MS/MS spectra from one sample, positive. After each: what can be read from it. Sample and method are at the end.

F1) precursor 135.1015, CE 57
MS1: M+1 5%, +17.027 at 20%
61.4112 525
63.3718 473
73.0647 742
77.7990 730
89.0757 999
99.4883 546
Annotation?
Composition C6H15O3+; not identified further. This scan alone may not settle the call. Much of the strong signal is not assigned to this ion. RT = 8.4 min

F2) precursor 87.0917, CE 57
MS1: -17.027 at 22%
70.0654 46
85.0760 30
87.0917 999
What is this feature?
C4H11N2+; most likely C4H10N2 as [M+H]+. No structure assigned. This scan alone may not settle the call. (p = 0.76). RT = 8.4 min.
Assigned peaks: 87.0917: C4H11N2+ (precursor); 70.0654: C4H8N+ (loss of NH3)
Candidates for C4H10N2 [M+H]+, with the chance of each: 3-iminobutan-2-amine, CC(=N)C(C)N: 0.12; 2-methylcyclopropane-1,1-diamine, CC1CC1(N)N: 0.03; 1-N',1-N'-dimethylethene-1,1-diamine, C=C(N)N(C)C: 0.03; something else: 0.82

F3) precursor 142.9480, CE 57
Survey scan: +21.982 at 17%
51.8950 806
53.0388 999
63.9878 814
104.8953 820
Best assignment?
Reads as inorganic or metal-containing ion. (p = 0.65). RT = 8.4 min

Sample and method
Mass spectrometer: Thermo Q Exactive HF hybrid Orbitrap
Run type: blank
Study: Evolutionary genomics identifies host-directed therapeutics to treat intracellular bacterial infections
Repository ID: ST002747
